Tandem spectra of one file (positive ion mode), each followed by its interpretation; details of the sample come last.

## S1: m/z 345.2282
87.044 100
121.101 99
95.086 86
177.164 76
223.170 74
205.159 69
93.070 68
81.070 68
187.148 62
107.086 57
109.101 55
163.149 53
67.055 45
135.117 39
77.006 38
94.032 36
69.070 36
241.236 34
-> Ion C18H33O6+, likely [M+H]+ of C18H32O6; structure open. This scan alone may not settle the call. Estimated probability 0.75. Retention 255 s.
Fragment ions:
  67.055 C5H7+
  69.070 C5H9+
  81.070 C6H9+
  87.044 C4H7O2+
  93.070 C7H9+
  95.086 C7H11+
  107.086 C8H11+
  109.101 C8H13+
  135.117 C10H15+
  163.149 C12H19+ loss of C6H14O6
  177.164 C13H21+ loss of C5H12O6
  187.148 C14H19+ loss of C4H14O6
  223.170 C14H23O2+ loss of C4H10O4

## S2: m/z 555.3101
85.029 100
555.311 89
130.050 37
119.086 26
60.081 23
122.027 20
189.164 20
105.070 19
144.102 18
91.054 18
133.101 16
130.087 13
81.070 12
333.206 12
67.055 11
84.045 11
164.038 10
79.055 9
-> Low-mass fragments fit 130.050 C5H8NO3+, 119.086 C9H11+, 105.070 C8H9+, 91.054 C7H7+, 85.029 C4H5O2+, 84.045 C4H6NO+, 81.070 C6H9+, 79.055 C6H7+, 67.055 C5H7+, 60.081 C3H10N+. Retention 253 s.

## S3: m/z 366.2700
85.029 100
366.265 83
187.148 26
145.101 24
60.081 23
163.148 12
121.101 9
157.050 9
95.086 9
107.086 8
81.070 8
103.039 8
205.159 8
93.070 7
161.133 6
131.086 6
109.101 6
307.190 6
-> Low-mass fragments fit 163.148 C12H19+, 161.133 C12H17+, 145.101 C11H13+, 131.086 C10H11+, 109.101 C8H13+, 107.086 C8H11+, 103.039 C4H7O3+, 95.086 C7H11+, 93.070 C7H9+, 85.029 C4H5O2+, 81.070 C6H9+, 60.081 C3H10N+. Retention 259 s.

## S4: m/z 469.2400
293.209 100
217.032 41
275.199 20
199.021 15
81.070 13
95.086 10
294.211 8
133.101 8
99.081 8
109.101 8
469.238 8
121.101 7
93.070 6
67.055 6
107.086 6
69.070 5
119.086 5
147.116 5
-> Ion C22H38NaO9+, likely [M+Na]+ of C22H38O9; structure open. This scan alone may not settle the call. Estimated probability 0.77. Retention 260 s.
Fragment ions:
  67.055 C5H7+
  69.070 C5H9+
  81.070 C6H9+
  93.070 C7H9+
  95.086 C7H11+
  99.081 C6H11O+
  107.086 C8H11+
  109.101 C8H13+
  119.086 C9H11+
  147.116 C11H15+
  199.021 C6H8NaO6+
  217.032 C6H10NaO7+
  293.209 C16H30NaO3+ loss of C6H8O6
  469.238 precursor

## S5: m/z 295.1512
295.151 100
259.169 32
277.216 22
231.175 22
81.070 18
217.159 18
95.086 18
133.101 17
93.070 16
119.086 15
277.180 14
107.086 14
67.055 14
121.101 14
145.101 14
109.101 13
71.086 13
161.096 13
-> Ion formula C14H24NaO5+; adduct and structure open. This ion alone may not settle the call. Estimated probability 0.90. Retention 260 s.
Fragment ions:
  67.055 C5H7+
  71.086 C5H11+
  81.070 C6H9+
  93.070 C7H9+
  95.086 C7H11+
  107.086 C8H11+ loss of C6H13NaO5
  109.101 C8H13+ loss of C6H11NaO5
  119.086 C9H11+ loss of C5H13NaO5
  145.101 C11H13+ loss of C3H11NaO5
  161.096 C11H13O+ loss of C3H11NaO4
  295.151 precursor

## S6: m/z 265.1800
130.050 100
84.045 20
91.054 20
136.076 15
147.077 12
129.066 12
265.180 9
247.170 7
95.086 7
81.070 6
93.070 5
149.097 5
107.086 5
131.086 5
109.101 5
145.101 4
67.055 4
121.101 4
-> Ion formula probably C16H25O3+. Some main peaks are unassigned, so the spectrum may be mixed. Retention 252 s.

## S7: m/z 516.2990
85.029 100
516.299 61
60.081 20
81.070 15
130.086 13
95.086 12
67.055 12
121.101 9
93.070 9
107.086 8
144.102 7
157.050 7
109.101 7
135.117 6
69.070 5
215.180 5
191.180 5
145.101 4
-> Tentative formulas, best first: C26H46NO7S+, score 0.57. Top candidate: [M+H]+ of C26H45NO7S. Under C26H46NO7S+: fragment formulas: 215.180 C16H23+, 191.180 C14H23+, 157.050 C7H9O4+, 145.101 C11H13+, 144.102 C7H14NO2+, 135.117 C10H15+, 130.086 C6H12NO2+, 109.101 C8H13+, 107.086 C8H11+, 95.086 C7H11+, 93.070 C7H9+, 85.029 C4H5O2+, 81.070 C6H9+, 69.070 C5H9+, 67.055 C5H7+, 60.081 C3H10N+. Retention 262 s.

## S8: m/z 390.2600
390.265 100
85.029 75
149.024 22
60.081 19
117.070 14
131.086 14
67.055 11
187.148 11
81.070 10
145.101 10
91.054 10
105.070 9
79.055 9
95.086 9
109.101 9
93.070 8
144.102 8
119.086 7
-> Ion formula probably C21H37NNaO4+. This ion alone may not settle the call. Estimated probability 0.86. Retention 269 s.
Fragment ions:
  60.081 C3H10N+
  67.055 C5H7+
  79.055 C6H7+
  81.070 C6H9+
  85.029 C4H5O2+
  91.054 C7H7+
  93.070 C7H9+
  95.086 C7H11+
  105.070 C8H9+
  109.101 C8H13+
  117.070 C9H9+
  119.086 C9H11+
  131.086 C10H11+
  144.102 C7H14NO2+
  145.101 C11H13+
  149.024 C8H5O3+
  187.148 C14H19+
  390.265 precursor

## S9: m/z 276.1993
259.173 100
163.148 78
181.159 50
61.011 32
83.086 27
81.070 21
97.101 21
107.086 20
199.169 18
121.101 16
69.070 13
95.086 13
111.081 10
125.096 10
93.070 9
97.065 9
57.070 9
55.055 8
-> Losses from the precursor: NH3 to 259.173. Tentative formulas, best first: C14H30NO2S+, score 0.89. Top candidate: [M+H]+ of C14H29NO2S. Under C14H30NO2S+: fragments: 259.173 C14H27O2S+, 199.169 C12H23O2+, 181.159 C12H21O+, 163.148 C12H19+, 125.096 C8H13O+, 111.081 C7H11O+, 107.086 C8H11+, 97.101 C7H13+, 97.065 C6H9O+, 95.086 C7H11+, 93.070 C7H9+, 83.086 C6H11+, 81.070 C6H9+, 69.070 C5H9+, 61.011 C2H5S+, 57.070 C4H9+, 55.055 C4H7+. Retention 252 s.

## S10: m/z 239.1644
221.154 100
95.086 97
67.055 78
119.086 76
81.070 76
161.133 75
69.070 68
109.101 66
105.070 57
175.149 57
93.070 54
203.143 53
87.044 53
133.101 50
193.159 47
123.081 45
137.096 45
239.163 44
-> Ion formula C14H23O3+; adduct and structure open. This scan alone may not settle the call. Estimated probability 0.98. Retention 254 s.
Fragment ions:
  67.055 C5H7+ loss of C9H16O3
  69.070 C5H9+ loss of C9H14O3
  81.070 C6H9+ loss of C8H14O3
  87.044 C4H7O2+ loss of C10H16O
  93.070 C7H9+ loss of C7H14O3
  95.086 C7H11+ loss of C7H12O3
  105.070 C8H9+ loss of C6H14O3
  109.101 C8H13+ loss of C6H10O3
  119.086 C9H11+ loss of C5H12O3
  123.081 C8H11O+ loss of C6H12O2
  137.096 C9H13O+ loss of C5H10O2
  161.133 C12H17+ loss of C2H6O3
  175.149 C13H19+ loss of CH2O2 + H2O
  193.159 C13H21O+ loss of CH2O2
  203.143 C14H19O+ loss of 2 H2O
  221.154 C14H21O2+ loss of H2O
  239.163 precursor

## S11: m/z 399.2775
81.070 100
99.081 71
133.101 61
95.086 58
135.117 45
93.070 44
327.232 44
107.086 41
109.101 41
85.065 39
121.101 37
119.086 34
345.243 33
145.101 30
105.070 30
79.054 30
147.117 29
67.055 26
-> Ion C22H39O6+, likely [M+H]+ of C22H38O6; structure open. Estimated probability 0.85. Retention 258 s.
Fragment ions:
  67.055 C5H7+
  79.054 C6H7+
  81.070 C6H9+
  85.065 C5H9O+
  93.070 C7H9+
  95.086 C7H11+
  99.081 C6H11O+
  105.070 C8H9+
  107.086 C8H11+
  109.101 C8H13+
  119.086 C9H11+
  135.117 C10H15+
  145.101 C11H13+
  147.117 C11H15+
  327.232 C22H31O2+ loss of H8O4
  345.243 C22H33O3+ loss of 3 H2O

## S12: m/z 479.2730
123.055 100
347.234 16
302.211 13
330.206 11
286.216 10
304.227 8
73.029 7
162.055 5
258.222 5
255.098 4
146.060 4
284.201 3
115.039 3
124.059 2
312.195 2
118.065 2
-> Ion formula probably C25H39N2O7+. Estimated probability 0.59. Retention 258 s.
Fragment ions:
  73.029 C3H5O2+
  123.055 C6H7N2O+
  162.055 C9H8NO2+
  255.098 C11H15N2O5+
  258.222 C18H28N+
  286.216 C19H28NO+ loss of C6H11NO6
  302.211 C19H28NO2+ loss of C6H11NO5
  304.227 C19H30NO2+ loss of C6H9NO5
  330.206 C20H28NO3+ loss of C5H11NO4
  347.234 C20H31N2O3+ loss of C5H8O4

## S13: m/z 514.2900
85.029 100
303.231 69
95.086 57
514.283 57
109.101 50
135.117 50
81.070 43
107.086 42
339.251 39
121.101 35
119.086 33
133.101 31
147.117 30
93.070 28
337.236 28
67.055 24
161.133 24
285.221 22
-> Low-mass fragments fit 161.133 C12H17+, 147.117 C11H15+, 135.117 C10H15+, 119.086 C9H11+, 109.101 C8H13+, 107.086 C8H11+, 95.086 C7H11+, 93.070 C7H9+, 85.029 C4H5O2+, 81.070 C6H9+, 67.055 C5H7+. Retention 268 s.

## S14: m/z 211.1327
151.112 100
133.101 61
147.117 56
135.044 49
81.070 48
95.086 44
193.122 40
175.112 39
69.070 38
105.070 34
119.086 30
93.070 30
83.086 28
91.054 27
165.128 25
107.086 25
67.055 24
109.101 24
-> Ion C12H19O3+, likely [M+H]+ of C12H18O3; structure open. This scan alone may not settle the call. Estimated probability 0.76. Retention 270 s.
Ranked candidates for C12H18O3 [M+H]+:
  Jasmonic acid, CCC=CCC1C(=O)CCC1CC(=O)O, p=18%
  other, p=82%
Fragment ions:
  67.055 C5H7+ loss of C7H12O3
  69.070 C5H9+ loss of C7H10O3
  81.070 C6H9+ loss of C6H10O3
  83.086 C6H11+ loss of C6H8O3
  91.054 C7H7+ loss of C5H12O3
  93.070 C7H9+ loss of C5H10O3
  95.086 C7H11+ loss of C5H8O3
  105.070 C8H9+ loss of C4H10O3
  107.086 C8H11+ loss of C4H8O3
  109.101 C8H13+ loss of C4H6O3
  119.086 C9H11+ loss of C3H8O3
  147.117 C11H15+ loss of CH2O2 + H2O
  151.112 C10H15O+ loss of C2H4O2
  165.128 C11H17O+ loss of CH2O2
  175.112 C12H15O+ loss of 2 H2O
  193.122 C12H17O2+ loss of H2O

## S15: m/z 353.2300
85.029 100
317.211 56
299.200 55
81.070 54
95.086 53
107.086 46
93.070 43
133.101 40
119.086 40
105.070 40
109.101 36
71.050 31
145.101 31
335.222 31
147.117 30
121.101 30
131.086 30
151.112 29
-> Ion formula probably C20H33O5+. Estimated probability 0.70. Retention 257 s.
Fragment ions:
  71.050 C4H7O+
  81.070 C6H9+
  85.029 C4H5O2+
  93.070 C7H9+
  95.086 C7H11+
  105.070 C8H9+
  107.086 C8H11+
  109.101 C8H13+
  119.086 C9H11+
  131.086 C10H11+
  145.101 C11H13+
  147.117 C11H15+
  151.112 C10H15O+
  299.200 C20H27O2+ loss of 3 H2O
  317.211 C20H29O3+ loss of 2 H2O
  335.222 C20H31O4+ loss of H2O

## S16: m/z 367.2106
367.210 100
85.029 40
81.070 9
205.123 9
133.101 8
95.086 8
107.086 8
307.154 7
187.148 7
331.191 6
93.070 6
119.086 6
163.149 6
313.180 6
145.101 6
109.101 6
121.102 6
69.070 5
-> Ion C20H31O6+, likely [M+H]+ of C20H30O6; structure open. Estimated probability 0.74. Retention 255 s.
Ranked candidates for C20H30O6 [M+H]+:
  CC1CCC2(C)C(CC(O)C(O)C23CO3)C1(C)CCC1=CC(=O)OC1O, p=19%
  other, p=81%
Fragment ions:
  69.070 C5H9+
  81.070 C6H9+
  85.029 C4H5O2+
  93.070 C7H9+
  95.086 C7H11+
  107.086 C8H11+
  109.101 C8H13+
  119.086 C9H11+
  145.101 C11H13+
  163.149 C12H19+
  187.148 C14H19+ loss of C6H12O6
  205.123 C13H17O2+ loss of C7H14O4
  307.154 C17H23O5+ loss of C3H8O
  313.180 C20H25O3+ loss of 3 H2O
  331.191 C20H27O4+ loss of 2 H2O
  367.210 precursor

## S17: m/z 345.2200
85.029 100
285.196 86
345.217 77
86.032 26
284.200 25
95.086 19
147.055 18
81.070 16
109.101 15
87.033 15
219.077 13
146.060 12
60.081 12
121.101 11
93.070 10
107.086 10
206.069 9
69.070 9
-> Ion formula probably C20H29N2O3+. This scan alone may not settle the call. Estimated probability 0.83. Retention 265 s.
Fragment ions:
  60.081 C3H10N+
  69.070 C5H9+
  81.070 C6H9+
  85.029 C4H5O2+
  93.070 C7H9+
  95.086 C7H11+
  107.086 C8H11+
  109.101 C8H13+
  146.060 C9H8NO+ loss of C11H21NO2
  147.055 C8H7N2O+ loss of C12H22O2
  219.077 C11H11N2O3+ loss of C9H18
  284.200 C19H26NO+ loss of CH3NO2
  285.196 C18H25N2O+ loss of C2H4O2
  345.217 precursor

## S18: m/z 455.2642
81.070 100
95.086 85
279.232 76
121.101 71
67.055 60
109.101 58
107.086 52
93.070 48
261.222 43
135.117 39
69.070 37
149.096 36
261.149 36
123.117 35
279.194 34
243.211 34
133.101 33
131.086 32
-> Ion formula probably C24H39O8+. Estimated probability 0.82. Retention 258 s.
Fragment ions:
  67.055 C5H7+
  69.070 C5H9+
  81.070 C6H9+
  93.070 C7H9+
  95.086 C7H11+
  107.086 C8H11+
  109.101 C8H13+
  123.117 C9H15+
  131.086 C10H11+
  135.117 C10H15+
  149.096 C10H13O+
  243.211 C18H27+
  261.149 C16H21O3+ loss of C8H18O5
  261.222 C18H29O+ loss of C6H10O7
  279.232 C18H31O2+ loss of C6H8O6

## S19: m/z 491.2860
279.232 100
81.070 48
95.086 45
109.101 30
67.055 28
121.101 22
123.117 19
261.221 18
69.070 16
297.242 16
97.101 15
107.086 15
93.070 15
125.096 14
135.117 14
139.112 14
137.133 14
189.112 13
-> Ion C24H43O10+, likely [M+H]+ of C24H42O10; structure open. Estimated probability 0.87. Retention 255 s.
Ranked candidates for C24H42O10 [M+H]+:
  9-Hydroxy-10-O-glucuronoside-12Z-octadecenoate, CCCCCC=CCC(OC1OC(C(=O)O)C(O)C(O)C1O)C(O)CCCCCCCC(=O)O, p=10%
  12-Hydroxy-13-O-glucuronoside-octadec-9Z-enoate, CCCCCC(O)C(CC=CCCCCCCCC(=O)O)OC1OC(C(=O)O)C(O)C(O)C1O, p=8%
  12-O-Glucuronoside-13-hydroxyoctadec-9Z-enoate, CCCCCC(OC1OC(C(=O)O)C(O)C(O)C1O)C(O)CC=CCCCCCCCC(=O)O, p=8%
  other, p=74%
Fragment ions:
  67.055 C5H7+
  69.070 C5H9+
  81.070 C6H9+
  93.070 C7H9+
  95.086 C7H11+
  97.101 C7H13+
  107.086 C8H11+
  109.101 C8H13+
  123.117 C9H15+
  125.096 C8H13O+
  135.117 C10H15+
  137.133 C10H17+
  139.112 C9H15O+
  189.112 C9H17O4+
  261.221 C18H29O+
  279.232 C18H31O2+
  297.242 C18H33O3+ loss of C6H10O7

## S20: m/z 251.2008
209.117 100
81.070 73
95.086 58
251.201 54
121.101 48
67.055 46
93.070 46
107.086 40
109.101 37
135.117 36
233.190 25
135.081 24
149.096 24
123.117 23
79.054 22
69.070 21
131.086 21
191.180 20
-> Ion formula C16H27O2+; adduct and structure open. Estimated probability 1.00. Retention 264 s.
Fragment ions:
  67.055 C5H7+ loss of C11H20O2
  69.070 C5H9+ loss of C11H18O2
  79.054 C6H7+ loss of C10H20O2
  81.070 C6H9+ loss of C10H18O2
  93.070 C7H9+ loss of C9H18O2
  95.086 C7H11+ loss of C9H16O2
  107.086 C8H11+ loss of C8H16O2
  109.101 C8H13+ loss of C8H14O2
  123.117 C9H15+ loss of C7H12O2
  131.086 C10H11+ loss of C6H16O2
  135.081 C9H11O+ loss of C7H16O
  135.117 C10H15+ loss of C6H12O2
  149.096 C10H13O+ loss of C6H14O
  191.180 C14H23+ loss of C2H4O2
  233.190 C16H25O+ loss of H2O
  251.201 precursor

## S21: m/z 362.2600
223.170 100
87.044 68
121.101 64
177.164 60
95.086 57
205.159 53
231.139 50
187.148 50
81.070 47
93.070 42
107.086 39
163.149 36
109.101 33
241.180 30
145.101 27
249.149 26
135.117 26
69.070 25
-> Low-mass fragments fit 163.149 C12H19+, 145.101 C11H13+, 135.117 C10H15+, 109.101 C8H13+, 107.086 C8H11+, 95.086 C7H11+, 93.070 C7H9+, 87.044 C4H7O2+, 81.070 C6H9+, 69.070 C5H9+. Retention 256 s.

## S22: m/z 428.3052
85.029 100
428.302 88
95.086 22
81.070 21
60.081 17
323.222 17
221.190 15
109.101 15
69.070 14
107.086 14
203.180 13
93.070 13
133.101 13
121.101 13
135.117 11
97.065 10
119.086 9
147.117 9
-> Low-mass fragments fit 147.117 C11H15+, 135.117 C10H15+, 119.086 C9H11+, 109.101 C8H13+, 107.086 C8H11+, 95.086 C7H11+, 93.070 C7H9+, 85.029 C4H5O2+, 81.070 C6H9+, 69.070 C5H9+, 60.081 C3H10N+. Retention 270 s.

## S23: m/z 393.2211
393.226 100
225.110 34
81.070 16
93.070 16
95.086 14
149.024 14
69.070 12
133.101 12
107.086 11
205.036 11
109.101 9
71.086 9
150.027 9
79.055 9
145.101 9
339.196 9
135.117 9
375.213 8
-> Ion formula probably C20H34NaO6+. Estimated probability 0.72. Retention 267 s.
Fragment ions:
  69.070 C5H9+
  71.086 C5H11+
  79.055 C6H7+
  81.070 C6H9+
  93.070 C7H9+
  95.086 C7H11+
  107.086 C8H11+
  109.101 C8H13+
  135.117 C10H15+
  145.101 C11H13+
  149.024 C8H5O3+
  225.110 C10H18NaO4+ loss of C10H16O2
  375.213 C20H32NaO5+ loss of H2O
  393.226 precursor

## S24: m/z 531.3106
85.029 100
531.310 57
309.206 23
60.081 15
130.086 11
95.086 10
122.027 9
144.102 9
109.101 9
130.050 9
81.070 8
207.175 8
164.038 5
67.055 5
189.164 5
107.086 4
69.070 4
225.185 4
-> Tentative formulas, best first: C26H47N2O7S+, score 0.52. Under C26H47N2O7S+: main product ions: 309.206 C18H29O4+, 207.175 C14H23O+, 189.164 C14H21+, 164.038 C5H10NO3S+, 144.102 C7H14NO2+, 130.086 C6H12NO2+, 130.050 C5H8NO3+, 122.027 C3H8NO2S+, 109.101 C8H13+, 107.086 C8H11+, 95.086 C7H11+, 85.029 C4H5O2+, 81.070 C6H9+, 67.055 C5H7+, 60.081 C3H10N+. Retention 259 s.

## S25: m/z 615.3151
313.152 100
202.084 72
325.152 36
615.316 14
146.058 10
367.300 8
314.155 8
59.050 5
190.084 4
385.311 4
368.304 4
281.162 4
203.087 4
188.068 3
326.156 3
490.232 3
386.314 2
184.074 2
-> [M+Na]+ of C33H44N4O6, probably Urobilinogen, CCC1=C(C)C(Cc2[nH]c(Cc3[nH]c(CC4NC(=O)C(C)=C4CC)c(C)c3CCC(=O)O)c(CCC(=O)O)c2C)NC1=O. Estimated probability 0.73. Retention 266 s.
Ranked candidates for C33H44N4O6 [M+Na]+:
  Urobilinogen, CCC1=C(C)C(Cc2[nH]c(Cc3[nH]c(CC4NC(=O)C(C)=C4CC)c(C)c3CCC(=O)O)c(CCC(=O)O)c2C)NC1=O, p=73%
  CCC1=C(C)C(Cc2[nH]c(Cc3[nH]c(CC4NC(=O)C(CC)=C4C)c(C)c3CCC(=O)O)c(CCC(=O)O)c2C)NC1=O, p=8%
  other, p=19%
Fragment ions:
  59.050 C3H7O+
  146.058 C7H9NNaO+
  190.084 C9H13NNaO2+
  202.084 C10H13NNaO2+
  615.316 precursor

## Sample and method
Species: Homo sapiens
Acquired on: Q Exactive
Study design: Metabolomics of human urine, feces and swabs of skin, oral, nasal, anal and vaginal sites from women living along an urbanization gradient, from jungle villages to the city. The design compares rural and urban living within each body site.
Method: C18 positive ESI, Q Exactive
Material: urine
Extract: methanol
Clinical group: healthy
Dataset: Amerindians UrbanizationGradient
